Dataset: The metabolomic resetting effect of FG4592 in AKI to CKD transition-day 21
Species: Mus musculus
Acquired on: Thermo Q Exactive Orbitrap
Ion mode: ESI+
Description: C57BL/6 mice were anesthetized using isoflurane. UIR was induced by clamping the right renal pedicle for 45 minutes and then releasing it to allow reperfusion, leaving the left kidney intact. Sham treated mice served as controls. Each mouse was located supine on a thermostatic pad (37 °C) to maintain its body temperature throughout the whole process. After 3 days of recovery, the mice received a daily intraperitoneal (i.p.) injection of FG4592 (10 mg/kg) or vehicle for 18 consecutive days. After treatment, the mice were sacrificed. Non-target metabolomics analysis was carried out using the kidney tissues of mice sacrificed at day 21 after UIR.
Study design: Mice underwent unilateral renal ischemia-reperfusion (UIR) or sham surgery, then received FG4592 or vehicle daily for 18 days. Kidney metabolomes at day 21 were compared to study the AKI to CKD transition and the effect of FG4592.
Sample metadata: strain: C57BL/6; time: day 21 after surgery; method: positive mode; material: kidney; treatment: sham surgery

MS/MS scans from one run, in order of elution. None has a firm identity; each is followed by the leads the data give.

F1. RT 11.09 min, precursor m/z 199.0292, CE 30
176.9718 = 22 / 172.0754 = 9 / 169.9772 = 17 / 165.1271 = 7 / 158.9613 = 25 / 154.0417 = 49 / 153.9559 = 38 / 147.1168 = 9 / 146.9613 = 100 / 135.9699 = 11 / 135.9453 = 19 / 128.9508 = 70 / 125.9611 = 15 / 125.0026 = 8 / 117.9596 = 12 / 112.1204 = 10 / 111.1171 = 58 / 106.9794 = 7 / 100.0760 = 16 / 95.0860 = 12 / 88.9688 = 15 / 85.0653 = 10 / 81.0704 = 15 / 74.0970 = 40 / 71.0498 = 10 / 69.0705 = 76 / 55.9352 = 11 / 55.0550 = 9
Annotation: Likely iron adduct ion: FeC7H13NO2+. Estimated probability 0.96. The spectrum may be mixed.

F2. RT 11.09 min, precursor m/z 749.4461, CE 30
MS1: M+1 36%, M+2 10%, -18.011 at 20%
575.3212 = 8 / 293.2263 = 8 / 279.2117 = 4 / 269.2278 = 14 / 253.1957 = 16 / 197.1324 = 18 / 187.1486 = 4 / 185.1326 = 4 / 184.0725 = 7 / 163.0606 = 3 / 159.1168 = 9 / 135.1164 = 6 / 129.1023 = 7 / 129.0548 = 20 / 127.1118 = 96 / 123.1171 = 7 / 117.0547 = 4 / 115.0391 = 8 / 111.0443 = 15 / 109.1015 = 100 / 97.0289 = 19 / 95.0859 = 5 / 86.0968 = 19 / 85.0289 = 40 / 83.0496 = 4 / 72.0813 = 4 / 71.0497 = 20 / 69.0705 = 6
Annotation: Small ions: 159.1168 C12H15+, 129.1023 C6H13N2O+, 129.0548 C6H9O3+, 127.1118 C8H15O+, 123.1171 C9H15+, 115.0391 C5H7O3+, 111.0443 C6H7O2+, 109.1015 C8H13+, 97.0289 C5H5O2+, 86.0968 C5H12N+, 85.0289 C4H5O2+, 71.0497 C4H7O+, 69.0705 C5H9+.

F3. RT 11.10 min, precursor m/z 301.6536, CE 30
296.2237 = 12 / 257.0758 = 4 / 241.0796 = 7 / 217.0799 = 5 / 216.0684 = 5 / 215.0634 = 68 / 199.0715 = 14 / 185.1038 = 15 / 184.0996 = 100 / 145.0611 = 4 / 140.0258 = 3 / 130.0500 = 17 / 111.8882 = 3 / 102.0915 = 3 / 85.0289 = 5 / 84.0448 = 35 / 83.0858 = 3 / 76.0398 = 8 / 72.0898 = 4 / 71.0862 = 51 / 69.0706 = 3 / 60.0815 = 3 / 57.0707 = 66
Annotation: Small ions: 85.0289 C4H5O2+, 84.0448 C4H6NO+, 76.0398 C2H6NO2+, 71.0862 C5H11+. Commonly read as 84.0448 (glutamate or glutamine fragment), though other structures fit. The spectrum may be mixed.

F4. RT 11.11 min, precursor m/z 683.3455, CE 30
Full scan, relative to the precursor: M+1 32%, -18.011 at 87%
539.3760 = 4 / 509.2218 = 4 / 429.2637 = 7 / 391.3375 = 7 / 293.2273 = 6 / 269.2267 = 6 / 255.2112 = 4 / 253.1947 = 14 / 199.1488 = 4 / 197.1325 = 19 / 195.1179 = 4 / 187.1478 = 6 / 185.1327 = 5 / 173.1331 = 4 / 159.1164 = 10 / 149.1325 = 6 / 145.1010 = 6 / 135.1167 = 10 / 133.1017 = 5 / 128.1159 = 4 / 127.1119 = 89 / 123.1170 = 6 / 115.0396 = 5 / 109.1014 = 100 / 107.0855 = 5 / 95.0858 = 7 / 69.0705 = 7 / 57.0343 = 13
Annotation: Small ions: 149.1325 C11H17+, 145.1010 C11H13+, 135.1167 C10H15+, 127.1119 C8H15O+, 123.1170 C9H15+, 109.1014 C8H13+, 107.0855 C8H11+, 95.0858 C7H11+, 69.0705 C5H9+.

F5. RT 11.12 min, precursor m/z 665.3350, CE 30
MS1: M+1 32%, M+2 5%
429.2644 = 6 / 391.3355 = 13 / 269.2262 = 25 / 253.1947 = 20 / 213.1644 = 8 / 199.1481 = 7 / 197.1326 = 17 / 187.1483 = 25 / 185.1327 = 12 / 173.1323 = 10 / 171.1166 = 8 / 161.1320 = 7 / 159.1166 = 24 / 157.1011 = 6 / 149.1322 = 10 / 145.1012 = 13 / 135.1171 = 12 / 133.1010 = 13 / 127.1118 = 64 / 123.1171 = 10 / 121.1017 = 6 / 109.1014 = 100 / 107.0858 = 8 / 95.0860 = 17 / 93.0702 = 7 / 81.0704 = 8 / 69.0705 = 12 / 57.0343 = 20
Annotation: Small ions: 173.1323 C13H17+, 159.1166 C12H15+, 157.1011 C12H13+, 145.1012 C11H13+, 135.1171 C10H15+, 133.1010 C10H13+, 127.1118 C8H15O+, 123.1171 C9H15+, 121.1017 C9H13+, 109.1014 C8H13+, 107.0858 C8H11+, 95.0860 C7H11+, 93.0702 C7H9+, 81.0704 C6H9+, 69.0705 C5H9+. Candidate ion formulas, none certain: C35H53O10S+ (score 0.28, explains 86%); C31H53O15+ (score 0.16, explains 86%).

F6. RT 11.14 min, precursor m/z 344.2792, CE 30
308.2576 = 100 / 217.9892 = 22 / 205.0320 = 16 / 181.1595 = 17 "C12H21O+" / 152.8844 = 15 / 110.0603 = 21 "C6H8NO+" / 99.0627 = 14 / 97.1020 = 18 "C7H13+" / 95.0859 = 24 "C7H11+" / 94.0658 = 19 "C6H8N+" / 82.0657 = 81 "C5H8N+" / 59.0896 = 12
Annotation: Composition C19H38NO4+; not identified further. Estimated probability 0.91.
Chance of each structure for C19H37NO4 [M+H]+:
5% CC1C(O)CCC(CCCCCCCCCC(O)CC(=O)O)N1C
4% CCCCCCCCCCCCCCC(O)C1NC(=O)OC1CO
91% something else

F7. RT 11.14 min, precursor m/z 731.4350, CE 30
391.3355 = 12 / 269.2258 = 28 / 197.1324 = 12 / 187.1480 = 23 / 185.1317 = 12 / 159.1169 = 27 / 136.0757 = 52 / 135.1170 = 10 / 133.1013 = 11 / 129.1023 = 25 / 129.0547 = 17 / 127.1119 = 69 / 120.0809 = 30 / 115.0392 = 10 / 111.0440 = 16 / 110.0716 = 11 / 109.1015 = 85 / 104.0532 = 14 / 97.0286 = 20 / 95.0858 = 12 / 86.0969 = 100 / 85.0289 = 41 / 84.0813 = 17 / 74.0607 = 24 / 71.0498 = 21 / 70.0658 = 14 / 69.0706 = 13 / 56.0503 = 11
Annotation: Small ions: 159.1169 C12H15+, 136.0757 C8H10NO+, 135.1170 C10H15+, 133.1013 C10H13+, 129.1023 C6H13N2O+, 129.0547 C6H9O3+, 127.1119 C8H15O+, 120.0809 C8H10N+, 115.0392 C5H7O3+, 111.0440 C6H7O2+, 110.0716 C5H8N3+, 109.1015 C8H13+, 97.0286 C5H5O2+, 95.0858 C7H11+, 86.0969 C5H12N+, 85.0289 C4H5O2+, 84.0813 C5H10N+, 74.0607 C3H8NO+, 71.0498 C4H7O+, 70.0658 C4H8N+, 69.0706 C5H9+. Commonly read as 136.0757 (tyrosine immonium), 120.0809 (phenylalanine immonium), 86.0969 (leucine or isoleucine immonium), though other structures fit. The spectrum may be mixed.

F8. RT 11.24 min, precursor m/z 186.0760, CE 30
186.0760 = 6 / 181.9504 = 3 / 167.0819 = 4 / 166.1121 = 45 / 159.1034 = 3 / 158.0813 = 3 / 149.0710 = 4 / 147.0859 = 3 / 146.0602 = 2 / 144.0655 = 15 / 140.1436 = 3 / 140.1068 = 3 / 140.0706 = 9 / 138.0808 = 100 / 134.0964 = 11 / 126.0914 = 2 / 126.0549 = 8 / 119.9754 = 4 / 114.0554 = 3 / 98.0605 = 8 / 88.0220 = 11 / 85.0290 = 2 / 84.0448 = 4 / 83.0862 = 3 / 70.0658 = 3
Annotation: Composition C8H12NO4+; not identified further. A better scan would help confirm this. Much of the strong signal is not assigned to this ion. The spectrum may be mixed.

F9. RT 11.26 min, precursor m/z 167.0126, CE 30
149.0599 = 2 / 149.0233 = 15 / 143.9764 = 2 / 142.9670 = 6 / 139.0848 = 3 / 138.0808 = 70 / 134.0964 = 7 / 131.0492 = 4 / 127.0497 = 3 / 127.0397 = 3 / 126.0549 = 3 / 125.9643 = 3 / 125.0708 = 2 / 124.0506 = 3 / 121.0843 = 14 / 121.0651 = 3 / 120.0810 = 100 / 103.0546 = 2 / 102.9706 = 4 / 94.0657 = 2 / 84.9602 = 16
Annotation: Unassigned. The spectrum may be mixed.

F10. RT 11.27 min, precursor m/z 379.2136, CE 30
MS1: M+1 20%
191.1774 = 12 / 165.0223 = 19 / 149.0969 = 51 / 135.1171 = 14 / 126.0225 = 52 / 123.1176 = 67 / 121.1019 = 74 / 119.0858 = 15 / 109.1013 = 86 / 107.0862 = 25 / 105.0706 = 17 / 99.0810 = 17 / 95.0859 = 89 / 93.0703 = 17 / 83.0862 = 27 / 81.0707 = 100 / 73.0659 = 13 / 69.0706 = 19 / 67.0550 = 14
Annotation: Small ions: 149.0969 C10H13O+, 135.1171 C10H15+, 123.1176 C9H15+, 121.1019 C9H13+, 119.0858 C9H11+, 109.1013 C8H13+, 107.0862 C8H11+, 105.0706 C8H9+, 99.0810 C6H11O+, 95.0859 C7H11+, 93.0703 C7H9+, 83.0862 C6H11+, 81.0707 C6H9+, 69.0706 C5H9+, 67.0550 C5H7+.

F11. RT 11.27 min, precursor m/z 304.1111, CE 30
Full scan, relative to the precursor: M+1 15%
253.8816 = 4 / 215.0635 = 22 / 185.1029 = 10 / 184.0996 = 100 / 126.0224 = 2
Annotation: Candidate ion formulas, none certain: C15H18N3O2S+ (score 0.82, explains 57%).

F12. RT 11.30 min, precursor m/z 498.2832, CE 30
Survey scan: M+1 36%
326.2692 = 2 / 314.2764 = 9 / 313.2735 = 47 "C19H37O3+" / 186.0781 = 7 / 185.0772 = 28 / 184.0734 = 100 "C5H15NO4P+" / 173.0206 = 4 / 155.0103 = 15 "C3H8O5P+" / 106.0500 = 12 "C3H8NO3+" / 104.1077 = 3 / 98.9847 = 2 / 88.0398 = 24 "C3H6NO2+" / 87.1003 = 2 / 86.0968 = 6 "C5H12N+" / 83.0860 = 2 / 71.0862 = 3 / 58.0660 = 4 "C3H8N+" / 57.0707 = 5 "C4H9+"
Annotation: Tentatively the lipid LPS 16:0 (C22H44NO9P, [M+H]+). Estimated probability 0.56.

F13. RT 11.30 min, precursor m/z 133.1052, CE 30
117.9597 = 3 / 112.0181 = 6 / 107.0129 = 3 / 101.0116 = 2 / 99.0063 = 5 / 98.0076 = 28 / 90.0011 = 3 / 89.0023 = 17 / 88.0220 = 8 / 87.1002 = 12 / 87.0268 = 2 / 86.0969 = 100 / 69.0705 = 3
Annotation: C6H14NO2+; most likely C6H13NO2 as [M+H]+. No structure assigned. Likely class: Carboxylic acids and derivatives. What was isolated is the M+1 isotope of that ion. Estimated probability 0.93. The spectrum may be mixed.

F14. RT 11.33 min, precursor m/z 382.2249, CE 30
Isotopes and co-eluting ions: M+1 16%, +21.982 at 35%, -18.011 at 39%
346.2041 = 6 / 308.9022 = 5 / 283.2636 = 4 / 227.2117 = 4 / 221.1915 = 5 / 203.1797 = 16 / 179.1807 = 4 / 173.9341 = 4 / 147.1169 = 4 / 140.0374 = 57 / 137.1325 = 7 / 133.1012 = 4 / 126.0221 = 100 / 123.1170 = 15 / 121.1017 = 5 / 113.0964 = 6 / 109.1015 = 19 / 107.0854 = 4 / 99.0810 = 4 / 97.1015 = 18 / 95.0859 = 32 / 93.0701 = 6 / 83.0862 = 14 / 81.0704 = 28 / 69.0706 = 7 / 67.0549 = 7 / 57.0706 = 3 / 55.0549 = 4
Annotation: Candidate ion formulas, none certain: C19H33N3O3P+ (score 0.77, explains 97%); C17H36NO6S+ (score 0.17, explains 91%). Top candidate: [M+H]+ of C19H32N3O3P. If C19H33N3O3P+: assigned ions: 203.1797 C15H23+, 147.1169 C11H15+, 137.1325 C10H17+, 133.1012 C10H13+, 123.1170 C9H15+, 121.1017 C9H13+, 109.1015 C8H13+, 107.0854 C8H11+, 97.1015 C7H13+, 95.0859 C7H11+, 93.0701 C7H9+, 83.0862 C6H11+, 81.0704 C6H9+, 69.0706 C5H9+, 67.0549 C5H7+, 55.0549 C4H7+.

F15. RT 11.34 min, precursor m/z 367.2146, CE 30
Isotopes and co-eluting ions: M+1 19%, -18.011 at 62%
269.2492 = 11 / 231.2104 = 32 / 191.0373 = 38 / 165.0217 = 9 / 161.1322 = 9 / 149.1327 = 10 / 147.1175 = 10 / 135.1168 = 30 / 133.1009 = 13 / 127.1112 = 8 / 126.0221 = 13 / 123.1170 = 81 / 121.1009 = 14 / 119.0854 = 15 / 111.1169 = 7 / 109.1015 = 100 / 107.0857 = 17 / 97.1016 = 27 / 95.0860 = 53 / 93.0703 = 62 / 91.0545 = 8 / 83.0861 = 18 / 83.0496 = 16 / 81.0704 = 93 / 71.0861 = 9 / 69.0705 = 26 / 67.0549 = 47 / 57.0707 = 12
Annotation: Small ions: 149.1327 C11H17+, 147.1175 C11H15+, 135.1168 C10H15+, 123.1170 C9H15+, 121.1009 C9H13+, 119.0854 C9H11+, 111.1169 C8H15+, 109.1015 C8H13+, 107.0857 C8H11+, 97.1016 C7H13+, 95.0860 C7H11+, 93.0703 C7H9+, 91.0545 C7H7+, 83.0861 C6H11+, 83.0496 C5H7O+, 81.0704 C6H9+, 71.0861 C5H11+, 69.0705 C5H9+, 67.0549 C5H7+. Candidate ion formulas, none certain: C17H35O6S+ (score 0.30, explains 82%).
